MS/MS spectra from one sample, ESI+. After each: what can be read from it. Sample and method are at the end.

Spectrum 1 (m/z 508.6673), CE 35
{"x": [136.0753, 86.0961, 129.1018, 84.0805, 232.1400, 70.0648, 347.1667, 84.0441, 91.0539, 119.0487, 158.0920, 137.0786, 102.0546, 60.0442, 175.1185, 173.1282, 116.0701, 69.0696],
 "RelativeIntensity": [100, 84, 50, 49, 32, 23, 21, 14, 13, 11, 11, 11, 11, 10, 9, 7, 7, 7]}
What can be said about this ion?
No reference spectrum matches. Formula: undetermined. Fragments with one fitting formula: 173.1282 C8H17N2O2+, 158.0920 C6H12N3O2+, 136.0753 C8H10NO+, 129.1018 C6H13N2O+, 116.0701 C5H10NO2+, 102.0546 C4H8NO2+, 91.0539 C7H7+, 86.0961 C5H12N+, 84.0805 C5H10N+, 84.0441 C4H6NO+, 70.0648 C4H8N+, 69.0696 C5H9+, 60.0442 C2H6NO+. The spectrum may be mixed. It comes off at 6.3 min.

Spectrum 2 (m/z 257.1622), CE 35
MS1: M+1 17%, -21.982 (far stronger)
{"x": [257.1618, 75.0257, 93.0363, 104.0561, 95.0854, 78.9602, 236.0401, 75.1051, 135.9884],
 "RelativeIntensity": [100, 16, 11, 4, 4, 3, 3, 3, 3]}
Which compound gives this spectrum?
The ion is C14H22N2NaO+. Another ion of the same compound would help confirm this. It comes off at 6.4 min.

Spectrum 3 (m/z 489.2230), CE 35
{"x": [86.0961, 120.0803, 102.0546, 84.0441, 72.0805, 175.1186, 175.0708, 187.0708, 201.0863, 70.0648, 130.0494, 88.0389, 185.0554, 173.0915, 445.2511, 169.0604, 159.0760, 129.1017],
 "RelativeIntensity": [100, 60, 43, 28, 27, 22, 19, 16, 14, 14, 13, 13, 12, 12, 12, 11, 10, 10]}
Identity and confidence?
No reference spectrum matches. Formula candidates: C25H33N2O8+ 0.47. Fragments with one fitting formula: 173.0915 C7H13N2O3+, 169.0604 C7H9N2O3+, 159.0760 C6H11N2O3+, 130.0494 C5H8NO3+, 129.1017 C6H13N2O+, 120.0803 C8H10N+, 102.0546 C4H8NO2+, 88.0389 C3H6NO2+, 86.0961 C5H12N+, 84.0441 C4H6NO+, 72.0805 C4H10N+, 70.0648 C4H8N+. It comes off at 6.4 min.

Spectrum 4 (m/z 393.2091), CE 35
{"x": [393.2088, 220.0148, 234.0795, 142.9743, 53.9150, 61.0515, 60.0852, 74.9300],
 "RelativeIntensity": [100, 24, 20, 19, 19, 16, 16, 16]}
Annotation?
The ion is C16H34NaO9+. Another ion of the same compound would help confirm this. It comes off at 6.4 min.

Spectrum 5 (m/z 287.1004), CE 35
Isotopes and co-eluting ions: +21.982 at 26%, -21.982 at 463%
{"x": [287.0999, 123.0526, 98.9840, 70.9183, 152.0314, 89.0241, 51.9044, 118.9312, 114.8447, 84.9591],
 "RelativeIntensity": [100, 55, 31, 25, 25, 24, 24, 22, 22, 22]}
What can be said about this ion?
C13H16N2NaO4+; most likely C13H16N2O4 as [M+Na]+. No structure assigned. It comes off at 6.5 min.
Candidates for C13H16N2O4 [M+Na]+, with the chance of each: Phenylacetylglutamine, NC(=O)CCC(NC(=O)Cc1ccccc1)C(=O)O, p=0.48; not listed, p=0.52
Peaks: 287.0999 precursor; 152.0314 C5H7NNaO3+; 123.0526 C4H8N2NaO+

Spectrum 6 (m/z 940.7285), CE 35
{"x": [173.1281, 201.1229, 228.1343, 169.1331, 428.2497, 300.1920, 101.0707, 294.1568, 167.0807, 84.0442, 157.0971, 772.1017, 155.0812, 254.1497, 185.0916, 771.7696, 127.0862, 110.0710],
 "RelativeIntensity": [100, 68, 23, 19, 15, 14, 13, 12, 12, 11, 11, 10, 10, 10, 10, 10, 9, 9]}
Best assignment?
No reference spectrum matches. Formula: undetermined. Fragments with one fitting formula: 173.1281 C8H17N2O2+, 169.1331 C9H17N2O+, 167.0807 C8H11N2O2+, 157.0971 C7H13N2O2+, 155.0812 C7H11N2O2+, 127.0862 C6H11N2O+, 110.0710 C5H8N3+, 101.0707 C4H9N2O+, 84.0442 C4H6NO+. It comes off at 6.5 min.

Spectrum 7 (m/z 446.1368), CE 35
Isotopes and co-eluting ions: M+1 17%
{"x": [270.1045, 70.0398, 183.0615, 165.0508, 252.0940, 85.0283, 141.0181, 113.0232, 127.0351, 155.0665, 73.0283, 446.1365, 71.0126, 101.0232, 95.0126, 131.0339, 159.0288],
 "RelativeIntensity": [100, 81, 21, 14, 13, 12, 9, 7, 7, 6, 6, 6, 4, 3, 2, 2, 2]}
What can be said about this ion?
C18H22F2N3O8+; most likely C18H21F2N3O8 as [M+H]+. No structure assigned. Class: Organooxygen compounds. It comes off at 6.5 min.
Candidates for C18H21F2N3O8 [M+H]+, with the chance of each: CC(OC1OC(C(=O)O)C(O)C(O)C1O)C(O)(Cn1cncn1)c1ccc(F)cc1F (in silico), p=0.08; CC(OC1OC(C(=O)O)C(O)C(O)C1O)C(O)(Cn1cncn1)c1cc(F)ccc1F (in silico), p=0.05; CC(O)C(Cn1cncn1)(OC1OC(C(=O)O)C(O)C(O)C1O)c1ccc(F)cc1F (in silico), p=0.04; not listed, p=0.83
Peaks: 446.1365 precursor; 270.1045 C12H14F2N3O2+; 252.0940 C12H12F2N3O+; 85.0283 C4H5O2+; 73.0283 C3H5O2+; 71.0126 C3H3O2+

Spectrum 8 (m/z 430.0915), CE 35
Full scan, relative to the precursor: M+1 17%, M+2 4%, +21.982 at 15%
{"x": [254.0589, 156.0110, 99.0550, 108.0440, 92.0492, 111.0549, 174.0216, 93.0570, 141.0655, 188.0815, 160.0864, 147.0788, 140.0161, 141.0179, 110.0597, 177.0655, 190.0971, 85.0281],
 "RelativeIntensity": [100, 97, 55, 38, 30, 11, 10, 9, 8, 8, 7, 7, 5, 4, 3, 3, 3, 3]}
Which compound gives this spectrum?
Likely Cc1cc(N(C2OC(C(=O)O)C(O)C(O)C2O)S(=O)(=O)c2ccc(N)cc2)no1 (C16H19N3O9S, [M+H]+). Class: Organooxygen compounds. It comes off at 6.6 min.
Candidates for C16H19N3O9S [M+H]+, with the chance of each: Cc1cc(N(C2OC(C(=O)O)C(O)C(O)C2O)S(=O)(=O)c2ccc(N)cc2)no1, p=0.72; Cc1cc(N(C(=O)C2OC(O)C(O)C(O)C2O)S(=O)(=O)c2ccc(N)cc2)no1, p=0.04; not listed, p=0.24
Peaks: 254.0589 C10H12N3O3S+; 188.0815 C10H10N3O+; 174.0216 C6H8NO3S+; 160.0864 C9H10N3+; 156.0110 C6H6NO2S+; 141.0655 C6H9N2O2+; 140.0161 C6H6NOS+; 111.0549 C5H7N2O+; 108.0440 C6H6NO+; 99.0550 C4H7N2O+; 92.0492 C6H6N+

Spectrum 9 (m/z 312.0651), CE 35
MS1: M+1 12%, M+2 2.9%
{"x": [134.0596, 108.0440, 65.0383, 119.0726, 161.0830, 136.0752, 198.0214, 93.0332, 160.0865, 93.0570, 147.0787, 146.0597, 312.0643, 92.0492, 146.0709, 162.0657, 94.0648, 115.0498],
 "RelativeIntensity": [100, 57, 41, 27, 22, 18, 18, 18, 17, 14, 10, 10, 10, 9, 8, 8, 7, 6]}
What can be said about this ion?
[M+H]+ of C12H13N3O5S; a weak lead is N4-acetyl-5-hydroxysulfamethoxazole*, CC(=O)Nc1ccc(S(=O)(=O)Nc2cc(CO)on2)cc1 or something close to it. Class: Benzene and substituted derivatives. It comes off at 6.6 min.
Candidates for C12H13N3O5S [M+H]+, with the chance of each: N4-acetyl-5-hydroxysulfamethoxazole*, CC(=O)Nc1ccc(S(=O)(=O)Nc2cc(CO)on2)cc1, p=0.37; not listed, p=0.63
Peaks: 312.0643 precursor; 198.0214 C8H8NO3S+; 162.0657 C8H8N3O+; 161.0830 C10H11NO+•; 160.0865 C9H10N3+; 147.0787 C8H9N3+•; 146.0709 C8H8N3+; 146.0597 C9H8NO+; 136.0752 C8H10NO+; 134.0596 C8H8NO+; 119.0726 C8H9N+•; 115.0498 C4H7N2O2+; 108.0440 C6H6NO+; 94.0648 C6H8N+; 93.0570 C6H7N+•; 93.0332 C6H5O+; 92.0492 C6H6N+; 65.0383 C5H5+

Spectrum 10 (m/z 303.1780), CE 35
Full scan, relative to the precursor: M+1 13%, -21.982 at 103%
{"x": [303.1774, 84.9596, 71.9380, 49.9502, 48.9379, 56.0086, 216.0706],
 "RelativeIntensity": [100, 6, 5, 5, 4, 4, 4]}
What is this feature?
The ion is C13H28NaO6+. Another ion of the same compound would help confirm this. It comes off at 6.9 min.

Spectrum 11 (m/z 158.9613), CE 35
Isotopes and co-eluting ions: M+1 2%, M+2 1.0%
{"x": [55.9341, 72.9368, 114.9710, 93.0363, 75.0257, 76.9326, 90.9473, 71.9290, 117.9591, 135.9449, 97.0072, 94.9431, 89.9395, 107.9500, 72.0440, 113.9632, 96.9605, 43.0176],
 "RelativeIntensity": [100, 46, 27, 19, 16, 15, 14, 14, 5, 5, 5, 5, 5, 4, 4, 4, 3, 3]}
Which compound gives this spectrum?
Reads as inorganic or metal-containing ion. It comes off at 6.9 min.

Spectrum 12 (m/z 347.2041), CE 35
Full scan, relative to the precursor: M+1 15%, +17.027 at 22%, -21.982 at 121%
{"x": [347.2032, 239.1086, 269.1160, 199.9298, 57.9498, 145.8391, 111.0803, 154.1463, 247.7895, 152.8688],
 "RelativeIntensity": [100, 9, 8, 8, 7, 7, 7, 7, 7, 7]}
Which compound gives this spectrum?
The ion is C15H32NaO7+. Another ion of the same compound would help confirm this. It comes off at 6.9 min.

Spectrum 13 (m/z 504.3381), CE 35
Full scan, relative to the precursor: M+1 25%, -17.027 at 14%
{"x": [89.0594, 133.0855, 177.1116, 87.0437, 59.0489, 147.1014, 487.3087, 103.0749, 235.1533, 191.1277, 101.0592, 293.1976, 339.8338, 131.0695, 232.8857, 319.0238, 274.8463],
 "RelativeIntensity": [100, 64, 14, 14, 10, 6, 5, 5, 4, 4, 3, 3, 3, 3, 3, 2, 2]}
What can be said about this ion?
[M+NH4]+ of C22H46O11; best candidate, uncertain: CCOCCOCCOCCOCCOCCOCCOCCOCCOCCOCCO. Class: Organooxygen compounds. It comes off at 7.1 min.
Candidates for C22H46O11 [M+NH4]+, with the chance of each: CCOCCOCCOCCOCCOCCOCCOCCOCCOCCOCCO, p=0.61; OCCOCCOCCOCCOCCCCOCCOCCOCCOCCOCCO, p=0.03; not listed, p=0.36
Peaks: 487.3087 C22H47O11+ (loss of NH3); 235.1533 C11H23O5+; 177.1116 C8H17O4+; 147.1014 C7H15O3+; 133.0855 C6H13O3+; 103.0749 C5H11O2+; 89.0594 C4H9O2+; 87.0437 C4H7O2+; 59.0489 C3H7O+

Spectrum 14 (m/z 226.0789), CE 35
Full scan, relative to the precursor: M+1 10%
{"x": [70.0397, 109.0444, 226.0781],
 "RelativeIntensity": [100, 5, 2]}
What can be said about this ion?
[M+H]+ of C10H9F2N3O; a weak lead is 1-(2,4-difluorophenyl)-2-(1,2,4-triazol-1-yl)ethanol, OC(Cn1cncn1)c1ccc(F)cc1F or something close to it. Class: Benzene and substituted derivatives. It comes off at 7.1 min.
Candidates for C10H9F2N3O [M+H]+, with the chance of each: 1-(2,4-difluorophenyl)-2-(1,2,4-triazol-1-yl)ethanol, OC(Cn1cncn1)c1ccc(F)cc1F, p=0.30; not listed, p=0.70
Peaks: 226.0781 precursor; 109.0444 C7H6F+

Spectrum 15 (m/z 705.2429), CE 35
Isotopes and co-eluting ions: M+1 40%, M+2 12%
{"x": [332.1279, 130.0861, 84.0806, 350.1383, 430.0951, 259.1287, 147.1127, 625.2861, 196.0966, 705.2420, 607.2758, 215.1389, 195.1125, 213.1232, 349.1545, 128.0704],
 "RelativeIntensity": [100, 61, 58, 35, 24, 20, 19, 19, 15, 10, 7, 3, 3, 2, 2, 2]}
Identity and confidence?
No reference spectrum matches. Formula: undetermined. Fragments with one fitting formula: 147.1127 C6H15N2O2+, 130.0861 C6H12NO2+, 84.0806 C5H10N+. It comes off at 7.1 min.

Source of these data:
Organism: Homo sapiens
Instrument: Thermo Orbitrap Fusion Lumos Tribrid
This injection: material: bone marrow serum; clinical group: leukemia, long-term responder to CD19 CAR T therapy; treatment: CD19 CAR T cell therapy; time: day 28 after CAR T infusion; method: reversed-phase positive; sample source: Bone marrow serum
Study: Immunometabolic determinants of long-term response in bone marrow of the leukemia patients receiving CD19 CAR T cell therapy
